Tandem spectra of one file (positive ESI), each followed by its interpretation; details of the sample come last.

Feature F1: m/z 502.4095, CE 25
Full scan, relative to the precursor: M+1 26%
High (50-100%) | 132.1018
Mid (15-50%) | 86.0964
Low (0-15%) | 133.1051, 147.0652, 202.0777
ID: Candidate ion formulas, none certain: C28H56NO6+ 0.89. Assuming C28H56NO6+: fragment formulas: 147.0652 C6H11O4+, 132.1018 C6H14NO2+, 86.0964 C5H12N+. RT = 3.3 min

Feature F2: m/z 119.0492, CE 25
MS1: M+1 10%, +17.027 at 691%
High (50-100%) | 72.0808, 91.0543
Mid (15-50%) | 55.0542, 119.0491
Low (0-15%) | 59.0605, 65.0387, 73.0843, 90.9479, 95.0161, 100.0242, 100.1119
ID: Ion formula probably C8H7O+. RT = 3.2 min

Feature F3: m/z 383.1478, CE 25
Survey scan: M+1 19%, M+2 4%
High (50-100%) | 299.1062 [C13H19N2O4S+ loss of CH8O4], 300.1093, 347.1275 [C14H23N2O6S+ loss of 2 H2O], 348.1305, 365.1380 [C14H25N2O7S+ loss of H2O]
Mid (15-50%) | 81.0336 [C5H5O+], 104.0528 [C4H10NS+], 168.0654 [C8H10NO3+], 182.0632 [C9H12NOS+], 202.0777, 204.0866 [C8H14NO5+ loss of C6H13NO3S], 212.0741, 216.0865 [C9H14NO5+ loss of C5H13NO3S], 221.0954 [C8H17N2O3S+ loss of C6H10O5], 248.0954 [C10H18NO4S+ loss of C4H9NO4], 329.1168 [C14H21N2O5S+ loss of 3 H2O], 330.1205, 366.1411, 383.1489 [precursor]
Low (0-15%) | 111.0442 [C6H7O2+], 126.0549 [C6H8NO2+], 138.0546 [C7H8NO2+], 150.9366, 164.0710 [C9H10NO2+], 182.0807 [C9H12NO3+], 183.0668, 198.0763 [C9H12NO4+ loss of C5H15NO4S], 200.0922 [C9H14NO4+ loss of C5H13NO4S], 204.0695 [C8H14NO3S+ loss of C6H13NO5], 213.0766, 217.0896, 230.0840 [C10H16NO3S+ loss of C4H11NO5], 281.0963 [C13H17N2O3S+ loss of CH10O5], 281.1132 [C13H17N2O5+ loss of CH10O3S], 301.1040 [C12H17N2O7+ loss of C2H10OS], 349.1221
ID: Ion C14H27N2O8S+, likely [M+H]+ of C14H26N2O8S; structure open. Class: Carboxylic acids and derivatives. This scan alone may not settle the call. RT = 3.1 min.
Ranked candidates for C14H26N2O8S [M+H]+: CSCCC(NCC(=O)C(O)C(O)C(O)CO)C(=O)NC(C)C(=O)O (in silico): 0.08; CSCCC(NC(=O)C(C)NCC(=O)C(O)C(O)C(O)CO)C(=O)O (in silico): 0.03; other: 0.89

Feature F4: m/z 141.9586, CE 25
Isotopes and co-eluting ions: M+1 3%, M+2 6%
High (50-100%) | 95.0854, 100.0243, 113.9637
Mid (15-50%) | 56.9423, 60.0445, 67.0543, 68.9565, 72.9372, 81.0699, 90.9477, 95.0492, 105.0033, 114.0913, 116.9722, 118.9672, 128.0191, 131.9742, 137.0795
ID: Reads as inorganic or metal-containing ion. RT = 2.6 min

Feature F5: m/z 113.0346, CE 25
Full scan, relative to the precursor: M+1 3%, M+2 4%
High (50-100%) | 113.0345 [precursor]
Mid (15-50%) | 70.0288 [C3H4NO+ loss of HNCO], 96.0080 [C4H2NO2+ loss of NH3]
Low (0-15%) | 67.0543, 95.0240 [C4H3N2O+ loss of H2O], 95.0491, 95.0604
ID: Likely Uracil, O=c1cc[nH]c(=O)[nH]1 or a close isomer (C4H4N2O2, [M+H]+). RT = 2.8 min.
Ranked candidates for C4H4N2O2 [M+H]+: Uracil, O=c1cc[nH]c(=O)[nH]1: 0.40; other: 0.60

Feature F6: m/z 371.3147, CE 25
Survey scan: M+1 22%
High (50-100%) | 111.0440 [C6H7O2+], 129.0545 [C6H9O3+], 147.0650 [C6H11O4+]
Mid (15-50%) | 101.0596 [C5H9O2+], 112.0473, 130.0579, 148.0684
Low (0-15%) | 71.0855 [C5H11+], 72.0889, 102.0630, 149.0696, 260.1938
ID: [M+H]+ of C22H42O4; best candidate, uncertain: Di(2-ethylhexyl) adipate, CCCCC(CC)COC(=O)CCCCC(=O)OCC(CC)CCCC. Class: Fatty Acyls. RT = 2.7 min.
Ranked candidates for C22H42O4 [M+H]+: Di(2-ethylhexyl) adipate, CCCCC(CC)COC(=O)CCCCC(=O)OCC(CC)CCCC: 0.69; other: 0.31

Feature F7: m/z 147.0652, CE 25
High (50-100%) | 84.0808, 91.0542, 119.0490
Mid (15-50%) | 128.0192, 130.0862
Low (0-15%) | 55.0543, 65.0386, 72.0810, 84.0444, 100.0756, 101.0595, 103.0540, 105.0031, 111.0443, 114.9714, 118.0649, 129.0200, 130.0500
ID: Low-mass fragments fit 101.0595 C5H9O2+, 84.0808 C5H10N+, 84.0444 C4H6NO+, 55.0543 C4H7+. The spectrum may be mixed. RT = 3.3 min

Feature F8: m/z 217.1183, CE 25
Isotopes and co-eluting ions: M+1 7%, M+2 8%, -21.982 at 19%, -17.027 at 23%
High (50-100%) | 116.0705 [C5H10NO2+ loss of C4H7NO2]
Mid (15-50%) | 70.0652 [C4H8N+ loss of C5H9NO4], 74.0601 [C3H8NO+ loss of C6H9NO3], 217.1184 [precursor]
Low (0-15%) | 71.9342, 111.0441 [C6H7O2+ loss of C3H10N2O2], 126.0551 [C6H8NO2+ loss of C3H9NO2], 144.0654 [C6H10NO3+ loss of C3H7NO], 152.0708 [C8H10NO2+ loss of CH7NO2], 154.0861 [C8H12NO2+ loss of CH5NO2], 155.0702 [C8H11O3+ loss of CH6N2O], 199.0198, 202.0777
ID: [M+H]+ of C9H16N2O4; a weak lead is H-thr-pro-oh, CC(O)C(N)C(=O)N1CCCC1C(=O)O or something close to it. Class: Carboxylic acids and derivatives. RT = 2.8 min.
Ranked candidates for C9H16N2O4 [M+H]+: H-thr-pro-oh, CC(O)C(N)C(=O)N1CCCC1C(=O)O: 0.55; other: 0.45

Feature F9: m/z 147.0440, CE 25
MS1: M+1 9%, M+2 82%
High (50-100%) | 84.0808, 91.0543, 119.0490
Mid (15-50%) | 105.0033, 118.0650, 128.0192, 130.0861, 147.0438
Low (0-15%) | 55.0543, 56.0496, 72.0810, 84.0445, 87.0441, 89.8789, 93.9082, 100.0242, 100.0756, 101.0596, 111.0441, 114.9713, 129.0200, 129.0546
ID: Losses from the precursor: CO to 119.0490. Low-mass fragments fit 100.0756 C5H10NO+, 91.0543 C7H7+, 84.0808 C5H10N+, 84.0445 C4H6NO+, 72.0810 C4H10N+, 56.0496 C3H6N+. RT = 3.2 min

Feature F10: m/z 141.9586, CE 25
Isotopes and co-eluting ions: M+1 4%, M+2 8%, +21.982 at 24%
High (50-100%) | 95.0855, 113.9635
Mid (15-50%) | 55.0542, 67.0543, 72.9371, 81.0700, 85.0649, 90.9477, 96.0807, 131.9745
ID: Reads as inorganic or metal-containing ion. RT = 2.9 min

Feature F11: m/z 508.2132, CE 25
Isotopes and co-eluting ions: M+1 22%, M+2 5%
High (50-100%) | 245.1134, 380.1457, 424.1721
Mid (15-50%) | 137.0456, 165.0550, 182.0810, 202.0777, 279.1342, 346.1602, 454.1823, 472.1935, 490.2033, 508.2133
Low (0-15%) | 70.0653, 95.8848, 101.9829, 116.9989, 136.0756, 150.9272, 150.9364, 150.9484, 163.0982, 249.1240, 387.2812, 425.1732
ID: Losses from the precursor: H2O to 490.2033, 2 H2O to 472.1935, 3 H2O to 454.1823, C6H10O5 to 346.1602. Low-mass fragments fit 137.0456 C5H5N4O+, 136.0756 C8H10NO+, 70.0653 C4H8N+. RT = 3.4 min

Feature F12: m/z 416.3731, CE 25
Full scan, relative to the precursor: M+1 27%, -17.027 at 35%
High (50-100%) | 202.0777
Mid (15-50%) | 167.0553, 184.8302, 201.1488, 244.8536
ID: Ion formula probably C24H50NO4+. RT = 2.8 min

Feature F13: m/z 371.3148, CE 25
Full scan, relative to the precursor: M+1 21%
High (50-100%) | 111.0440 [C6H7O2+], 129.0545 [C6H9O3+], 147.0650 [C6H11O4+]
Mid (15-50%) | 71.0855 [C5H11+], 101.0596 [C5H9O2+], 112.0473, 130.0579, 148.0684
Low (0-15%) | 72.0889, 83.0491 [C5H7O+], 102.0630, 149.0695, 260.1937
ID: [M+H]+ of C22H42O4; best candidate, uncertain: Di(2-ethylhexyl) adipate, CCCCC(CC)COC(=O)CCCCC(=O)OCC(CC)CCCC. Class: Fatty Acyls. RT = 3.2 min.
Ranked candidates for C22H42O4 [M+H]+: Di(2-ethylhexyl) adipate, CCCCC(CC)COC(=O)CCCCC(=O)OCC(CC)CCCC: 0.69; other: 0.31

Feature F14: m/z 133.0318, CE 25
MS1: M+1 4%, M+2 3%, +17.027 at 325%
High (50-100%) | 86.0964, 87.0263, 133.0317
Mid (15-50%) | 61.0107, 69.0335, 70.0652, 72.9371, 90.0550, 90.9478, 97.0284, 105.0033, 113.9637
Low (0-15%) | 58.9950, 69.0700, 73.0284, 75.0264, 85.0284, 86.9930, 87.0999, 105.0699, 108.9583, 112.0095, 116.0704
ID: Losses from the precursor: CH2O2 to 87.0263, CH4S to 85.0284. Low-mass fragments fit 85.0284 C4H5O2+, 73.0284 C3H5O2+, 69.0700 C5H9+, 69.0335 C4H5O+. RT = 2.8 min

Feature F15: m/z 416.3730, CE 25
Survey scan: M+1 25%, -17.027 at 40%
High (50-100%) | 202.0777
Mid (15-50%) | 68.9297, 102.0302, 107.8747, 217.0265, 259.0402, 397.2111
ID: Ion formula probably C24H50NO4+. RT = 3.4 min

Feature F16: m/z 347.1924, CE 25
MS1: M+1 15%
High (50-100%) | 86.0965 [C5H12N+]
Mid (15-50%) | 120.0654 [C4H10NO3+], 183.1130 [C9H15N2O2+ loss of C5H12N2O4], 200.1397 [C9H18N3O2+ loss of C5H9NO4], 202.0777, 216.0978 [C8H14N3O4+ loss of C6H13NO2], 217.0820 [C8H13N2O5+ loss of C6H14N2O], 228.1343 [C10H18N3O3+ loss of C4H9NO3], 234.1086 [C8H16N3O5+ loss of C6H11NO], 329.1819 [C14H25N4O5+ loss of H2O]
Low (0-15%) | 70.8973, 72.0807 [C4H10N+], 87.0552 [C3H7N2O+], 112.9751, 130.0496 [C5H8NO3+], 145.1736, 182.0811 [C9H12NO3+ loss of C5H15N3O3], 200.0549 [C8H10NO5+ loss of C6H17N3O], 201.1241 [C9H17N2O3+ loss of C5H10N2O3], 321.8006, 330.1661 [C14H24N3O6+ loss of NH3], 347.1926 [precursor]
ID: [M+H]+ of C14H26N4O6; a weak lead is Ile-Asn-Thr, CCC(C)C(N)C(=O)NC(CC(N)=O)C(=O)NC(C(=O)O)C(C)O or something close to it. RT = 3.2 min.
Ranked candidates for C14H26N4O6 [M+H]+: Ile-Asn-Thr, CCC(C)C(N)C(=O)NC(CC(N)=O)C(=O)NC(C(=O)O)C(C)O: 0.42; Leu-Asn-Thr, CC(C)CC(N)C(=O)NC(CC(N)=O)C(=O)NC(C(=O)O)C(C)O: 0.07; other: 0.51

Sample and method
Sample origin: Homo sapiens
Acquired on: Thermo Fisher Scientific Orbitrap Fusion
Sample metadata: material: infant stool; clinical group: maternal vitamin D deficient (25-D <20 ng/mL); extract: methanol; chromatography: Reversed phase; Phenomenex Luna C18 (100 mm x 1 mm, 3-micron, 100 angstrom Pore); vitamin d status: Low; sample source: Infant Stool MS Ionization
Dataset: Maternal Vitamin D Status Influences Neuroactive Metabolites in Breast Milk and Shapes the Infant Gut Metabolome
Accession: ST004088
